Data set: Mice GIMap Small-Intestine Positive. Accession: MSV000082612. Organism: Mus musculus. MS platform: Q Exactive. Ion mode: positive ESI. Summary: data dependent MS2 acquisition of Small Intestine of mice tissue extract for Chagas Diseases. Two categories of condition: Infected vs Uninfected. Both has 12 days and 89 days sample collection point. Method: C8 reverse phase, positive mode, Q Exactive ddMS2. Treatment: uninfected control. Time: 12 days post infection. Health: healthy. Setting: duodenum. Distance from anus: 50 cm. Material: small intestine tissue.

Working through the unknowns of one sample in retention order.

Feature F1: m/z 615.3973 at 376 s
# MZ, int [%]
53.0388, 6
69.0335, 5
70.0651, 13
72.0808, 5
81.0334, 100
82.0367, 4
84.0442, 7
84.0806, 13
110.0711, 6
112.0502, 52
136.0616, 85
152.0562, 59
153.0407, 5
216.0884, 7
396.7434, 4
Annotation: Small ions: 136.0616 C5H6N5+, 112.0502 C4H6N3O+, 110.0711 C5H8N3+, 84.0806 C5H10N+, 84.0442 C4H6NO+, 81.0334 C5H5O+, 72.0808 C4H10N+, 70.0651 C4H8N+, 53.0388 C4H5+. Possible markers: 136.0616 (protonated adenine).

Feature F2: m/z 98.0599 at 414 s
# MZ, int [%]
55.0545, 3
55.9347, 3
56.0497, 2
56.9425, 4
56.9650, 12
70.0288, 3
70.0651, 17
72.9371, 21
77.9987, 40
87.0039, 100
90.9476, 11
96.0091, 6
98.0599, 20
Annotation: Ion formula C5H8NO+; adduct and structure open. This ion alone may not settle the call. Some main peaks are unassigned, so the spectrum may be mixed.

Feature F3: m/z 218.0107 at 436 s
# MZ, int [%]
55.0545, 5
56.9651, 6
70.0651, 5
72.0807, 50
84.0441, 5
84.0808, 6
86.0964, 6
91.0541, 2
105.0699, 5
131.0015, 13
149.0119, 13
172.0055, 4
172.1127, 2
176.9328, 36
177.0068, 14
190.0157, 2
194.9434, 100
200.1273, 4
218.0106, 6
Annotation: No confident match or formula.
